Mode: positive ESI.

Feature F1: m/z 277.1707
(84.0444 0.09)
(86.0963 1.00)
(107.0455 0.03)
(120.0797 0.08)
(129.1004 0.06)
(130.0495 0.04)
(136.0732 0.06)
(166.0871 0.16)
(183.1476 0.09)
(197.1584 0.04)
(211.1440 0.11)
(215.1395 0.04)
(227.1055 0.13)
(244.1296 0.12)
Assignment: Fragments with one fitting formula: 86.0963 C5H12N+, 84.0444 C4H6NO+. Candidate ion formulas, none certain: C19H21N2+, score 0.29. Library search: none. tR 144 s.

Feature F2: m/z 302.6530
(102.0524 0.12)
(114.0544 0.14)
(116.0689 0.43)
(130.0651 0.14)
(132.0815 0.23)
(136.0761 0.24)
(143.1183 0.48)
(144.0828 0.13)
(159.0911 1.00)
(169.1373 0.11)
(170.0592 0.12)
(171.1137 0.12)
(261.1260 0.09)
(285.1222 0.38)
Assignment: No formula scored well. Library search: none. tR 144 s.

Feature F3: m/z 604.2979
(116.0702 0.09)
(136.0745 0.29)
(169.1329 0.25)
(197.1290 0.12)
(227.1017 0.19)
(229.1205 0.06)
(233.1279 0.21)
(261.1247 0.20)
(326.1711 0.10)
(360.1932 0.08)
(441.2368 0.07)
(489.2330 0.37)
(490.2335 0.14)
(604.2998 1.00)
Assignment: Likely beta-casochemotide-1, CC(C)C(NC(=O)C1CCCN1C(=O)C(N)Cc1ccc(O)cc1)C(=O)NC(CCC(=O)O)C(=O)N1CCCC1C(=O)O or a close isomer (C29H41N5O9, [M+H]+). Class: Polypeptides. tR 144 s.
Candidates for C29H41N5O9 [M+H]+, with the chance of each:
- beta-casochemotide-1, CC(C)C(NC(=O)C1CCCN1C(=O)C(N)Cc1ccc(O)cc1)C(=O)NC(CCC(=O)O)C(=O)N1CCCC1C(=O)O 0.76
- other 0.24
Peak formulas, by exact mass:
- m/z 604.2998 precursor
- m/z 489.2330 C24H33N4O7+ (loss of C5H9NO2)
- m/z 441.2368 C25H33N2O5+ (loss of C4H9N3O4)
- m/z 360.1932 C24H26NO2+
- m/z 233.1279 C13H17N2O2+
- m/z 229.1205 C15H17O2+
- m/z 227.1017 C10H15N2O4+
- m/z 197.1290 C10H17N2O2+
- m/z 169.1329 C9H17N2O+
- m/z 136.0745 C8H10NO+
- m/z 116.0702 C5H10NO2+

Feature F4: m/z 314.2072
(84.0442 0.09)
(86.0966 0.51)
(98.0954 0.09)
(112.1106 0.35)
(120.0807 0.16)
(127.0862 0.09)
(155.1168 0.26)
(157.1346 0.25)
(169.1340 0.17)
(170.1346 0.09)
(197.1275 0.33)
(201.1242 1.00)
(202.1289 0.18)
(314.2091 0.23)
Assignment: Ion formula C15H28N3O4+; adduct and structure open. This scan alone may not settle the call. tR 145 s.
Peak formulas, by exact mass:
- m/z 314.2091 precursor
- m/z 201.1242 C12H15N3+•
- m/z 197.1275 C10H17N2O2+ (loss of C5H11NO2)
- m/z 169.1340 C9H17N2O+ (loss of C6H11NO3)
- m/z 155.1168 C8H15N2O+ (loss of C7H13NO3)
- m/z 127.0862 C6H11N2O+ (loss of C9H17NO3)
- m/z 120.0807 C8H10N+ (loss of C7H18N2O4)
- m/z 112.1106 C7H14N+
- m/z 98.0954 C6H12N+
- m/z 86.0966 C5H12N+
- m/z 84.0442 C4H6NO+

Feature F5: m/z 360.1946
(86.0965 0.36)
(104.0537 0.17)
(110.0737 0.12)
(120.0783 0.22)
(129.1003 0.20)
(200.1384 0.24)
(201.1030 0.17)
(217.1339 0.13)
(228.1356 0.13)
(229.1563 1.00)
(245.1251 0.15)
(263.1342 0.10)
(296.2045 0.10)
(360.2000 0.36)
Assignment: Likely formula C16H29N3O4S ([M+H]+, ion C16H30N3O4S+). This scan alone may not settle the call. tR 145 s.
Candidates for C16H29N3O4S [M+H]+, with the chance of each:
- Met-Pro-Ile, CCC(C)C(NC(=O)C1CCCN1C(=O)C(N)CCSC)C(=O)O 0.21
- Met-Ile-Pro, CCC(C)C(NC(=O)C(N)CCSC)C(=O)N1CCCC1C(=O)O 0.11
- Met-Leu-Pro, CSCCC(N)C(=O)NC(CC(C)C)C(=O)N1CCCC1C(=O)O 0.06
- Met-Pro-Leu, CSCCC(N)C(=O)N1CCCC1C(=O)NC(CC(C)C)C(=O)O 0.06
- other 0.56
Peak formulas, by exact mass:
- m/z 263.1342 C15H21NOS+•
- m/z 229.1563 C14H19N3+•
- m/z 228.1356 C15H18NO+ (loss of CH12N2O3S)
- m/z 217.1339 C13H17N2O+ (loss of C3H13NO3S)
- m/z 200.1384 C9H18N3O2+ (loss of C7H12O2S)
- m/z 86.0965 C5H12N+

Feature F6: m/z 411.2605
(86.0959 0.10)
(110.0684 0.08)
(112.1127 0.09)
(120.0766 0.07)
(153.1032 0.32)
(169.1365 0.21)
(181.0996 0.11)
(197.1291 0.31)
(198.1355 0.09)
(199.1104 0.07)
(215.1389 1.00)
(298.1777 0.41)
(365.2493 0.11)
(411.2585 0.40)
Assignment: Likely formula C20H34N4O5 ([M+H]+, ion C20H35N4O5+). tR 146 s.
Peak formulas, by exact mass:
- m/z 411.2585 precursor
- m/z 298.1777 C19H24NO2+ (loss of CH11N3O3)
- m/z 215.1389 C10H19N2O3+ (loss of C10H16N2O2)
- m/z 199.1104 C14H15O+
- m/z 197.1291 C10H17N2O2+
- m/z 181.0996 C14H13+
- m/z 120.0766 C3H10N3O2+
- m/z 112.1127 C7H14N+
- m/z 86.0959 C5H12N+

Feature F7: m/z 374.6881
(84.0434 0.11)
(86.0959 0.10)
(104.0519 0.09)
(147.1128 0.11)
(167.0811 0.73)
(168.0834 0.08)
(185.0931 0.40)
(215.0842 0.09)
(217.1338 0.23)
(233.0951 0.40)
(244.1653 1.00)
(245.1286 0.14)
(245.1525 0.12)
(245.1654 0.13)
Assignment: Fragments with one fitting formula: 86.0959 C5H12N+. No formula scored well. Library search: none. tR 147 s.

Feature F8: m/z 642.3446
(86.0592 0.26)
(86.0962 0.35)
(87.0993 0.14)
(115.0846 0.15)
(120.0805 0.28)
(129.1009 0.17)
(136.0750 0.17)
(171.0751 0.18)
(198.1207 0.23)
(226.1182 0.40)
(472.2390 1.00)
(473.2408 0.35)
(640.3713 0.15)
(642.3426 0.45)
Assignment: Likely formula C28H47N7O10 ([M+H]+, ion C28H48N7O10+). tR 147 s.
Peak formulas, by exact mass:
- m/z 642.3426 precursor
- m/z 226.1182 C10H16N3O3+
- m/z 198.1207 C7H14N6O+•
- m/z 171.0751 C7H11N2O3+
- m/z 136.0750 C8H10NO+
- m/z 129.1009 C6H13N2O+
- m/z 120.0805 C8H10N+
- m/z 86.0962 C5H12N+
- m/z 86.0592 C4H8NO+

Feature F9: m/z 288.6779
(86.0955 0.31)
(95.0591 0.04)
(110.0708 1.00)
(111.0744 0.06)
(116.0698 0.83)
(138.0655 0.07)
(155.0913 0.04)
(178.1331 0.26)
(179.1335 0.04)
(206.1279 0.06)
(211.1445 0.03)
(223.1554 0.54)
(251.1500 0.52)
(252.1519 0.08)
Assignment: Fragments with one fitting formula: 86.0955 C5H12N+. No formula scored well. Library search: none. tR 149 s.

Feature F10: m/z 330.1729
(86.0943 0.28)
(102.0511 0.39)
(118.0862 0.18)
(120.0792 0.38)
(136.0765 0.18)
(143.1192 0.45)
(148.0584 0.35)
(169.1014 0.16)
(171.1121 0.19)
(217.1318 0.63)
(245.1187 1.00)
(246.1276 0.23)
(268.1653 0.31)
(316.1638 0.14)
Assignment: Fragments with one fitting formula: 169.1014 C13H13+, 118.0862 C5H12NO2+. No formula scored well. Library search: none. tR 152 s.

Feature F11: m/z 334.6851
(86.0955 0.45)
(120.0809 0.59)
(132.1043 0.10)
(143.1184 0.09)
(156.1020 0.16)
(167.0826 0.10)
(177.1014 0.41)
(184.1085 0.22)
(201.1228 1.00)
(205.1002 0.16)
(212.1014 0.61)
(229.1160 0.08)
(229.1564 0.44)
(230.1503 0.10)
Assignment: Fragments with one fitting formula: 120.0809 C8H10N+, 86.0955 C5H12N+. No formula scored well. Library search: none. tR 153 s.

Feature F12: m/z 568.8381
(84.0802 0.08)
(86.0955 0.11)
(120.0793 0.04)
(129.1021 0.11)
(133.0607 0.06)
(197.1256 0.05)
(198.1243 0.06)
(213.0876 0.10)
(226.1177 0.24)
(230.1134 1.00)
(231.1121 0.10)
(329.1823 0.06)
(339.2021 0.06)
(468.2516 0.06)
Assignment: Fragments with one fitting formula: 86.0955 C5H12N+, 84.0802 C5H10N+. No formula scored well. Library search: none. tR 154 s.

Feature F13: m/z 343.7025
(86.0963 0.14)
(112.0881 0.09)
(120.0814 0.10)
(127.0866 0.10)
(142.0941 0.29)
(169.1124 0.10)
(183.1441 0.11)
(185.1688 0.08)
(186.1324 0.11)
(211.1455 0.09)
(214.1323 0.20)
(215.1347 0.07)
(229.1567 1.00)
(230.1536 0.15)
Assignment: Fragments with one fitting formula: 120.0814 C8H10N+, 86.0963 C5H12N+. No formula scored well. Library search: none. tR 155 s.

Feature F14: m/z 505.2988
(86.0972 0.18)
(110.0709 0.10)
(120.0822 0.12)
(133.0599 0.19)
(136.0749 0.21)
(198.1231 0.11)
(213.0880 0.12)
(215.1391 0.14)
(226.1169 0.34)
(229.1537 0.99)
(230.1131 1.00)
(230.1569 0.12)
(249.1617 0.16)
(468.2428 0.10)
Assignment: Tentative composition C26H41N4O6+. tR 158 s.
Peak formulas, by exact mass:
- m/z 249.1617 C19H21+
- m/z 230.1131 C9H16N3O4+
- m/z 229.1537 C11H21N2O3+
- m/z 226.1169 C10H16N3O3+
- m/z 215.1391 C10H19N2O3+
- m/z 213.0880 C12H11N3O+•
- m/z 198.1231 C9H16N3O2+
- m/z 136.0749 C8H10NO+
- m/z 133.0599 C4H9N2O3+
- m/z 110.0709 C5H8N3+
- m/z 86.0972 C5H12N+

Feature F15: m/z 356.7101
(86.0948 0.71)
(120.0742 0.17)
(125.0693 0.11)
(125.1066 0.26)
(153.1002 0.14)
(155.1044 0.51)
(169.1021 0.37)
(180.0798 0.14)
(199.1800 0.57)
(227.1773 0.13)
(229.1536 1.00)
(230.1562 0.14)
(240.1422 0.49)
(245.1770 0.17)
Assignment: Fragments with one fitting formula: 125.1066 C7H13N2+, 86.0948 C5H12N+. No formula scored well. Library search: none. tR 158 s.

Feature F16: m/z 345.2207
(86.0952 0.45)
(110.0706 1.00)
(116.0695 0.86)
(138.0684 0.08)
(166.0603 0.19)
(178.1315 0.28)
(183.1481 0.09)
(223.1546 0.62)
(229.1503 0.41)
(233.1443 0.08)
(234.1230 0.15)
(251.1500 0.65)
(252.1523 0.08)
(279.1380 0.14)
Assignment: Likely magnesium adduct ion: MgC13H34N2O5Na+. tR 159 s.

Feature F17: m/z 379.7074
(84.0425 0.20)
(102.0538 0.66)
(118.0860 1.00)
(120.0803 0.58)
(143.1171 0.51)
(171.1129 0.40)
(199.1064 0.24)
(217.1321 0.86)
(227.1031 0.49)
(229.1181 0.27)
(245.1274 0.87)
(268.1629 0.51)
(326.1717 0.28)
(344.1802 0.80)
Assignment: Fragments with one fitting formula: 120.0803 C8H10N+, 118.0860 C5H12NO2+, 102.0538 C4H8NO2+. No formula scored well. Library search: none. tR 159 s.

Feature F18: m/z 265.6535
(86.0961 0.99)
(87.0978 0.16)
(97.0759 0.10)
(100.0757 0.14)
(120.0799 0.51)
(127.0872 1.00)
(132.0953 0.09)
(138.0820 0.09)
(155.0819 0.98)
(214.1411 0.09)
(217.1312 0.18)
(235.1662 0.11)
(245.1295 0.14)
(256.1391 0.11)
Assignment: No formula scored well. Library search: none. tR 161 s.

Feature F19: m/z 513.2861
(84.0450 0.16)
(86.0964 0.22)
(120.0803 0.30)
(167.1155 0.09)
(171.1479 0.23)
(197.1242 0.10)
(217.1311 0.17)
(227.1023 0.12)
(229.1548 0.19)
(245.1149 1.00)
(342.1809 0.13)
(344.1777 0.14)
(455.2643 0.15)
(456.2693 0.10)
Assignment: Fragments with one fitting formula: 120.0803 C8H10N+, 86.0964 C5H12N+, 84.0450 C4H6NO+. No formula scored well. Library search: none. tR 165 s.

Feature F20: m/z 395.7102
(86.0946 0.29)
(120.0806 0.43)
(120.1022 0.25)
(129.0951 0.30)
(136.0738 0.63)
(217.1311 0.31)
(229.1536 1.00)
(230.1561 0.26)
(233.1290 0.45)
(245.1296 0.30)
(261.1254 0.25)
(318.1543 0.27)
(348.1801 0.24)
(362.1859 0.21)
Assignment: Fragments with one fitting formula: 120.1022 C5H14NO2+, 120.0806 C8H10N+. No formula scored well. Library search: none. tR 166 s.

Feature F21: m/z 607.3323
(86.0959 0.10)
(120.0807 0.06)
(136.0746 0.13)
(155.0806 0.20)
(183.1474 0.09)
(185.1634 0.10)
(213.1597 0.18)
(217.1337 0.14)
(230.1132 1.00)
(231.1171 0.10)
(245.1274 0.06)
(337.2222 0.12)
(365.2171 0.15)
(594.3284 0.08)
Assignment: Fragments with one fitting formula: 120.0807 C8H10N+, 86.0959 C5H12N+. No formula scored well. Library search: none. tR 167 s.

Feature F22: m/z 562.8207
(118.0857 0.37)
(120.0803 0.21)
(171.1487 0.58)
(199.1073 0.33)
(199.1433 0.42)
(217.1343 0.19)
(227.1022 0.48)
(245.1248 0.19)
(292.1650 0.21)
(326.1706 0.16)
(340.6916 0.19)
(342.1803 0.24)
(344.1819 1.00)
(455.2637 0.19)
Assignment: Fragments with one fitting formula: 120.0803 C8H10N+, 118.0857 C5H12NO2+. No formula scored well. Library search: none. tR 169 s.

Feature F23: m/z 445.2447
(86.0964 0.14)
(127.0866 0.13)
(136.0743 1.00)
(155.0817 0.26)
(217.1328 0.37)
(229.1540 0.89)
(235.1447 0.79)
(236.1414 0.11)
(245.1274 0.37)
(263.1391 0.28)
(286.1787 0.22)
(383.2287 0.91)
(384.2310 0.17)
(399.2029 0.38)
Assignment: Neutral losses: C2H6O to 399.2029. Fragments with one fitting formula: 86.0964 C5H12N+. Candidate ion formulas, none certain: C23H33N4O5+, score 0.09. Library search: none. tR 169 s.

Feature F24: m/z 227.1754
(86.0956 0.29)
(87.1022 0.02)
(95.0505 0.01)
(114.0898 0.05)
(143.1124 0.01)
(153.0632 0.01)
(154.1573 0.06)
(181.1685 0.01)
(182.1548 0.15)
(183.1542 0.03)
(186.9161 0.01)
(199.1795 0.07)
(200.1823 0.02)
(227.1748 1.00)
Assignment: Likely formula C12H22N2O2 ([M+H]+, ion C12H23N2O2+). Class: Carboxylic acids and derivatives. This scan alone may not settle the call. tR 170 s.
Candidates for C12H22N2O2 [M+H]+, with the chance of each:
- Cyclo(L-leucyl-leucyl), CC(C)CC1NC(=O)C(CC(C)C)NC1=O 0.30
- Cyclo-(Leu-Ile), CCC(C)C1N=C(O)C(CC(C)C)N=C1O 0.09
- cyclo(L-isoleucyl-isoleucyl), CCC(C)C1NC(=O)C(C(C)CC)NC1=O 0.05
- other 0.56
Peak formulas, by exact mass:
- m/z 227.1748 precursor
- m/z 199.1795 C11H23N2O+ (loss of CO)
- m/z 181.1685 C11H21N2+ (loss of CH2O2)
- m/z 154.1573 C10H20N+ (loss of C2H3NO2)
- m/z 114.0898 C6H12NO+ (loss of C6H11NO)
- m/z 86.0956 C5H12N+ (loss of C7H11NO2)

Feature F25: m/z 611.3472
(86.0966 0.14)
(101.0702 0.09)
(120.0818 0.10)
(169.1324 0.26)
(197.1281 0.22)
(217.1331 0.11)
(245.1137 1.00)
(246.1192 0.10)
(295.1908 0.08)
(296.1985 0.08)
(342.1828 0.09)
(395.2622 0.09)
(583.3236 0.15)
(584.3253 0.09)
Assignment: Fragments with one fitting formula: 101.0702 C4H9N2O+, 86.0966 C5H12N+. No formula scored well. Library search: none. tR 170 s.

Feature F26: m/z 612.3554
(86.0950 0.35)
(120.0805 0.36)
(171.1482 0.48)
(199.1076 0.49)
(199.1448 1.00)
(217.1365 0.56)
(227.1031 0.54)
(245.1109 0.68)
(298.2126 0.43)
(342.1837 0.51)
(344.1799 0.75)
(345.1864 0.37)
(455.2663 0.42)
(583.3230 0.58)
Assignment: Fragments with one fitting formula: 120.0805 C8H10N+, 86.0950 C5H12N+. No formula scored well. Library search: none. tR 171 s.

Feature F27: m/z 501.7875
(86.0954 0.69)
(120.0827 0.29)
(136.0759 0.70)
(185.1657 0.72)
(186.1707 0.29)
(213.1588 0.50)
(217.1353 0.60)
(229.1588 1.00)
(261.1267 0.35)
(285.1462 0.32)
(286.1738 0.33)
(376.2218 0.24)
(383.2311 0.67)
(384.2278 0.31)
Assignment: Fragments with one fitting formula: 136.0759 C8H10NO+, 86.0954 C5H12N+. No formula scored well. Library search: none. tR 172 s.

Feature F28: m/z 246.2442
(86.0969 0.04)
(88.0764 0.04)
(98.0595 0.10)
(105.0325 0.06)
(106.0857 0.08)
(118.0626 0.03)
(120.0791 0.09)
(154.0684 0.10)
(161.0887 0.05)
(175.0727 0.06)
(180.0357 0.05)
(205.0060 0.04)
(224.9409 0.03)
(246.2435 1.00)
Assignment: Ion formula C14H32NO2+; adduct and structure open. This scan alone may not settle the call. tR 182 s.

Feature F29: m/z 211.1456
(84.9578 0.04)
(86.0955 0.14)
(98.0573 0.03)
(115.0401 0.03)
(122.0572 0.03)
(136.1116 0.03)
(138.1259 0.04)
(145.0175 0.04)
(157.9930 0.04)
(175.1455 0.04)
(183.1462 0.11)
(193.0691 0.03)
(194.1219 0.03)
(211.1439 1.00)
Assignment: Ion formula C11H19N2O2+; adduct and structure open. This scan alone may not settle the call. tR 186 s.

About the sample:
Species named by the depositors: Homo sapiens
Instrument: maXis
Preparation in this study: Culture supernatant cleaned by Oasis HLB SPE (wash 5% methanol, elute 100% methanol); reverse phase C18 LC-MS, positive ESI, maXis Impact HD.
Setting: anaerobic
Extract: SPE, 100% methanol elution
Strain: Peptoniphilus sp. F0131
Medium: reinforced clostridial medium
Material: culture supernatant
Method: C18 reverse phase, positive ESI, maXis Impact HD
Title: HMP cultures full set
Keywords: bacteria, cultures, gut
